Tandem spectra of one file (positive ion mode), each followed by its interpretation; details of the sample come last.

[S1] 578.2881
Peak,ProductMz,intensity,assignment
1,185.0934,31,C8H13N2O3+
2,217.1185,33,C9H17N2O4+
3,229.1557,100,C11H21N2O3+
4,230.1583,16,
5,259.0760,18,
6,312.1920,26,
7,332.1287,25,C13H22N3O5S+
8,350.1383,30,
9,376.1908,27,
10,514.2894,16,
Call: C24H44N5O9S+; most likely C24H43N5O9S as [M+H]+. No structure assigned. (p = 0.84). Retention 159 s.

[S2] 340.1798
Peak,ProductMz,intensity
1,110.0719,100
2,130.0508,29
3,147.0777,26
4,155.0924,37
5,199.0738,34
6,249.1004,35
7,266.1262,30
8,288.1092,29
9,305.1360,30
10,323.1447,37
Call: Not annotated. Retention 140 s.

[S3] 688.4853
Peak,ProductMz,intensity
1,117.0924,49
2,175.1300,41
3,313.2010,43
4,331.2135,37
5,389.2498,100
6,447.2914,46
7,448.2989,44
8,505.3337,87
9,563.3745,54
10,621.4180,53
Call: No annotation. Retention 544 s.

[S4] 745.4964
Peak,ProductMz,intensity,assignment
1,295.1632,13,
2,379.2206,14,
3,491.3482,24,
4,625.4496,16,
5,663.4932,37,
6,664.4999,19,
7,685.4763,60,C36H71NaO8P+ loss of C2H4O2
8,686.4725,33,
9,742.5253,16,
10,745.4936,100,C38H75NaO10P+ (precursor)
Call: Ion formula probably C38H75NaO10P+. Retention 562 s.

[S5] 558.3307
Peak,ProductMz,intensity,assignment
1,169.1357,7,
2,171.1510,8,C9H19N2O+
3,195.1136,5,C10H15N2O2+
4,199.1450,6,C10H19N2O2+
5,217.1329,6,C13H17N2O+
6,229.1578,9,C16H21O+
7,263.1406,100,
8,264.1425,11,
9,360.1936,95,C19H26N3O4+ loss of C10H18N2O2
10,361.1968,19,
Call: [M+H]+ of C29H43N5O6; probably CC(C)C(N)C(=O)NC(C(=O)N1CCCC1C(=O)N1CCCC1C(=O)NC(Cc1ccccc1)C(=O)O)C(C)C or a near isomer. (p = 0.76). Retention 221 s.
Candidates for C29H43N5O6 [M+H]+, with the chance of each: CC(C)C(N)C(=O)NC(C(=O)N1CCCC1C(=O)N1CCCC1C(=O)NC(Cc1ccccc1)C(=O)O)C(C)C: 0.76; other: 0.24

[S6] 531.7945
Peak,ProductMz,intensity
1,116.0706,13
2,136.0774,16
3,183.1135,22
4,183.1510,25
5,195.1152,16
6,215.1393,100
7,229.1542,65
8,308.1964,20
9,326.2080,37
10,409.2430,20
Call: Fragments with one fitting formula: 116.0706 C5H10NO2+. Retention 244 s.

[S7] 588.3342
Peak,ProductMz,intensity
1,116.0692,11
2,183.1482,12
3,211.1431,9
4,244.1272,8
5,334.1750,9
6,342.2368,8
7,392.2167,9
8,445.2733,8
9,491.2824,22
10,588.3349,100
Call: Fragments with one fitting formula: 116.0692 C5H10NO2+. Retention 250 s.

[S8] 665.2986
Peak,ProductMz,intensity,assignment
1,173.1280,28,C8H17N2O2+
2,189.0865,81,
3,199.0720,22,
4,217.0817,100,
5,233.1294,22,C13H17N2O2+
6,244.1634,22,C11H22N3O3+
7,346.1238,39,
8,415.1464,63,
9,433.1559,33,
10,528.2344,28,
Call: C26H45N6O14+; most likely C26H44N6O14 as [M+H]+. No structure assigned. Likely class: Polypeptides. (p = 0.88). Retention 138 s.

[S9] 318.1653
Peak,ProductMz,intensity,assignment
1,120.0814,33,C8H10N+ loss of C5H14N2O6
2,125.0719,25,C6H9N2O+ loss of C7H15NO5
3,129.1029,27,C6H13N2O+ loss of C7H11NO5
4,153.1023,33,C8H13N2O+ loss of C5H11NO5
5,173.1289,58,C8H17N2O2+ loss of C5H7NO4
6,181.0982,32,C9H13N2O2+ loss of C4H11NO4
7,227.1182,67,
8,244.1664,34,C11H22N3O3+ loss of C2H2O3
9,255.1134,28,
10,300.1711,100,
Call: C13H24N3O6+; most likely C13H23N3O6 as [M+H]+. No structure assigned. A better scan would help confirm this. (p = 0.75). Retention 153 s.

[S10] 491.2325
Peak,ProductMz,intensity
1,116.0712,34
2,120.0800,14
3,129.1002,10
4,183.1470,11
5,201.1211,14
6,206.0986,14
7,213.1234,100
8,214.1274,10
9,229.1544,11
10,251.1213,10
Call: Fragments with one fitting formula: 116.0712 C5H10NO2+. Retention 237 s.

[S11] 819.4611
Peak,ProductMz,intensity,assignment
1,169.1338,7,C9H17N2O+
2,213.1236,100,C10H17N2O3+
3,214.1274,13,
4,310.1411,7,
5,381.2129,12,
6,409.2085,39,
7,480.2817,8,
8,508.2753,37,
9,509.2789,12,
10,607.3443,18,
Call: Ion formula probably C39H63N8O11+. (p = 0.51). Retention 213 s.

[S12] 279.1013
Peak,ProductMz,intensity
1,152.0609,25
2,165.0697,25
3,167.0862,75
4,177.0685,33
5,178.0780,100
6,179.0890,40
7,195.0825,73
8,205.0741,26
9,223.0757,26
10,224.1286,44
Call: C18H15O3+; most likely C18H14O3 as [M+H]+. No structure assigned. Much of the strong signal is not assigned to this ion. Retention 402 s.

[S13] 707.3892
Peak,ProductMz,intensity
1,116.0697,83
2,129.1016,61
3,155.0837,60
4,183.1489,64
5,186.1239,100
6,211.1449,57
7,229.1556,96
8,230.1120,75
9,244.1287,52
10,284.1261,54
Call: Fragments with one fitting formula: 116.0697 C5H10NO2+. Retention 249 s.

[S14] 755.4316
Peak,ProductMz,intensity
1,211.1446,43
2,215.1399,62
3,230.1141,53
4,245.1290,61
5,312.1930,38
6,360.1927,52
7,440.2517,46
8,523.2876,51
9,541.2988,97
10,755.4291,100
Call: Formula candidates: C38H63N2O13+ (100% of fragment height). Retention 182 s.

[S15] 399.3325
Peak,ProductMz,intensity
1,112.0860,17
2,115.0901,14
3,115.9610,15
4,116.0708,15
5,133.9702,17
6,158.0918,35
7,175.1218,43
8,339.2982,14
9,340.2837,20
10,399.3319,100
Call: C21H43N4O3+; most likely C21H42N4O3 as [M+H]+. No structure assigned. Retention 359 s.

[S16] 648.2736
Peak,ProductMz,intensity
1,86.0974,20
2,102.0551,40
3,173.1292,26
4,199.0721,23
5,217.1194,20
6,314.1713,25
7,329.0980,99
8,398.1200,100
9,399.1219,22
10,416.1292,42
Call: Formula candidates: C31H42N3O12+ (100% of fragment height). Fragments with one fitting formula: 102.0551 C4H8NO2+, 86.0974 C5H12N+. Retention 185 s.

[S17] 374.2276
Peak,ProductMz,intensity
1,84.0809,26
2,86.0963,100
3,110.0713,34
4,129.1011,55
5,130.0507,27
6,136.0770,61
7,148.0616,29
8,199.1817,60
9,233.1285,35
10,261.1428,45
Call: Formula candidates: C17H32N3O6+ (93% of fragment height). Fragments with one fitting formula: 86.0963 C5H12N+, 84.0809 C5H10N+. Retention 131 s.

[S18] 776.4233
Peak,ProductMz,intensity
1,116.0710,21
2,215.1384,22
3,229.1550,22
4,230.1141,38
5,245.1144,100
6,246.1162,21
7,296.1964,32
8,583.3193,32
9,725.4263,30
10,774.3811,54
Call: Fragments with one fitting formula: 116.0710 C5H10NO2+. Retention 252 s.

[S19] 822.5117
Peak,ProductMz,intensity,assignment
1,187.1458,57,C9H19N2O2+
2,215.1393,91,C10H19N2O3+
3,247.1440,49,C14H19N2O2+
4,249.1592,96,C14H21N2O2+
5,261.1584,69,
6,328.2229,100,
7,329.2282,58,
8,475.2876,52,
9,574.3576,48,
10,822.5074,77,C44H68N7O8+ (precursor)
Call: C44H68N7O8+; most likely C44H67N7O8 as [M+H]+. No structure assigned. A better scan would help confirm this. (p = 0.76). Retention 334 s.

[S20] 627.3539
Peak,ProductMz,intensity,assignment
1,155.0831,24,C7H11N2O2+
2,217.1352,23,C13H17N2O+
3,229.1565,100,
4,230.1592,12,
5,245.1298,19,
6,286.1780,35,
7,383.2307,95,
8,384.2335,23,
9,530.2998,9,C27H40N5O6+ loss of C5H7NO
10,627.3528,18,C32H47N6O7+ (precursor)
Call: C32H47N6O7+; most likely C32H46N6O7 as [M+H]+. No structure assigned. Likely class: Polypeptides. A better scan would help confirm this. (p = 0.88). Retention 221 s.
Candidates for C32H46N6O7 [M+H]+, with the chance of each: Isoleucine, L-prolyl-phenylalanyl-prolylglycyl-prolyl-, CCC(C)C(NC(=O)C1CCCN1C(=O)CNC(=O)C1CCCN1C(=O)C(Cc1ccccc1)NC(=O)C1CCCN1)C(=O)O: 0.16; CC(C)CC(NC(=O)C1CCCN1C(=O)CNC(=O)C1CCCN1C(=O)C(N)Cc1ccccc1)C(=O)N1CCCC1C(=O)O (in silico): 0.04; other: 0.80

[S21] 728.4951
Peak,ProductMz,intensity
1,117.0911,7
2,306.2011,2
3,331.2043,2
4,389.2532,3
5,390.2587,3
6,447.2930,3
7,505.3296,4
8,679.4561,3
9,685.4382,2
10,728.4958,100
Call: Formula candidates: C39H70NO11+ (73% of fragment height). Retention 555 s.

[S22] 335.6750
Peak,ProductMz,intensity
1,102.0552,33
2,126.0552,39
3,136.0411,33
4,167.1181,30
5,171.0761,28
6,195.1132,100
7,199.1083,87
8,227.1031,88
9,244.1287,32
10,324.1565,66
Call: Fragments with one fitting formula: 102.0552 C4H8NO2+. Retention 164 s.

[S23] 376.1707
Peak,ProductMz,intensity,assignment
1,84.0450,37,C4H6NO+
2,102.0553,63,C4H8NO2+
3,130.0513,18,C5H8NO3+
4,132.1019,28,C6H14NO2+
5,154.0490,35,C7H8NO3+
6,182.0437,89,C8H8NO4+ loss of C7H18N2O4
7,197.1290,50,C10H17N2O2+ loss of C5H9NO6
8,199.0708,27,C8H11N2O4+ loss of C7H15NO4
9,217.0816,100,C8H13N2O5+ loss of C7H13NO3
10,243.1355,26,C11H19N2O4+ loss of C4H7NO4
Call: C15H26N3O8+; most likely C15H25N3O8 as [M+H]+. No structure assigned. Likely class: Polypeptides. (p = 0.89). Retention 115 s.

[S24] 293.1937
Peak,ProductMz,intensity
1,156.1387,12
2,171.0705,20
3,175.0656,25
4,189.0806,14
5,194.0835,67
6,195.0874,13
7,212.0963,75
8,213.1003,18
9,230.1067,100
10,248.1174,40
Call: Unassigned. Retention 232 s.

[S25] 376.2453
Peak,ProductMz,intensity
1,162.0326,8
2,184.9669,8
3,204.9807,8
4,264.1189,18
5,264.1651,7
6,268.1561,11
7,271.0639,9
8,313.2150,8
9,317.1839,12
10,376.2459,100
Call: The ion is C20H35NNaO4+. This ion alone may not settle the call. Retention 406 s.

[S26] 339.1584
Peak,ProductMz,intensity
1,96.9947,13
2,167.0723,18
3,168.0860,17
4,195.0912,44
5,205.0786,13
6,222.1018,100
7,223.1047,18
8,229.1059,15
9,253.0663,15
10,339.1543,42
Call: The ion is C22H19N4+. A better scan would help confirm this. Much of the strong signal is not assigned to this ion. Retention 347 s.

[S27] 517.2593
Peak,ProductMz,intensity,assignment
1,155.0832,29,C7H11N2O2+
2,155.1176,20,C8H15N2O+
3,202.0819,81,C7H12N3O4+
4,259.1053,22,
5,268.0906,23,
6,285.1187,100,
7,286.1145,19,
8,302.1335,60,
9,303.1312,66,C11H19N4O6+
10,384.1879,19,C16H26N5O6+ loss of C5H11NO3
Call: C21H37N6O9+; most likely C21H36N6O9 as [M+H]+. No structure assigned. (p = 0.80). Retention 120 s.
Candidates for C21H36N6O9 [M+H]+, with the chance of each: CC(C)C(NC(=O)C(NC(=O)C(CO)NC(=O)C(N)CC(N)=O)C(C)O)C(=O)N1CCCC1C(=O)O (in silico): 0.07; CC(C)C(N)C(=O)NCC(=O)NC(CO)C(=O)NCC(=O)NC(C(=O)N1CCCC1C(=O)O)C(C)O: 0.03; other: 0.90

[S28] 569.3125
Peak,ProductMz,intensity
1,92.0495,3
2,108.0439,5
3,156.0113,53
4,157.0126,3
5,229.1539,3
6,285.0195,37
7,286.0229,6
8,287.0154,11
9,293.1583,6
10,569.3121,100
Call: Ion formula probably C24H50NaO13+. This ion alone may not settle the call. Retention 203 s.

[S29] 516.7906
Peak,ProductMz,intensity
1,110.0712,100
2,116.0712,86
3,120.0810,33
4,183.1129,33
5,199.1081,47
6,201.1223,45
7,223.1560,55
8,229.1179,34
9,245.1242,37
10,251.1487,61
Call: Fragments with one fitting formula: 116.0712 C5H10NO2+. Retention 239 s.

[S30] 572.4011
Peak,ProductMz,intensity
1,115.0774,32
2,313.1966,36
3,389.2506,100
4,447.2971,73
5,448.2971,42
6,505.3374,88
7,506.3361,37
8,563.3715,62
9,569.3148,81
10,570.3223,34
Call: No confident match or formula. Retention 483 s.

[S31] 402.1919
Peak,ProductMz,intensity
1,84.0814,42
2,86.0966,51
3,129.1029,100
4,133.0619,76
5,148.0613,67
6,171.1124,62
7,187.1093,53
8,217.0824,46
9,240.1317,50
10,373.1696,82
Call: Fragments with one fitting formula: 86.0966 C5H12N+, 84.0814 C5H10N+. Retention 114 s.

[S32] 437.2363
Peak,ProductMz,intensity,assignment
1,110.0713,5,C5H8N3+
2,126.0550,7,C6H8NO2+
3,171.0775,5,C7H11N2O3+
4,195.1111,8,
5,199.1076,13,C9H15N2O3+
6,217.1188,9,C9H17N2O4+
7,227.1040,14,C10H15N2O4+
8,296.1243,7,C13H18N3O5+ loss of C8H15NO
9,324.1554,8,C15H22N3O5+ loss of C6H11NO
10,437.2362,100,C21H33N4O6+ (precursor)
Call: Ion formula probably C21H33N4O6+. A better scan would help confirm this. (p = 0.50). Retention 186 s.

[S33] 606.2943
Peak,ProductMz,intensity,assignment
1,166.0623,64,
2,183.1492,100,C10H19N2O+
3,184.1532,25,
4,211.1448,94,
5,213.1238,70,
6,217.1304,25,
7,229.1555,45,
8,251.1512,23,
9,279.1462,53,
10,326.2065,41,
Call: Ion formula probably C30H41N5NaO7+. This ion alone may not settle the call. (p = 0.83). Retention 220 s.

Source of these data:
Source given for the study: environmental samples
Acquired on: maXis
Preparation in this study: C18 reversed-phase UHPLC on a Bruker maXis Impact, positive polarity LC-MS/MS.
Material: bacterial isolate
Setting: cave
Study: Cave Bacteria Metabolic Profiling
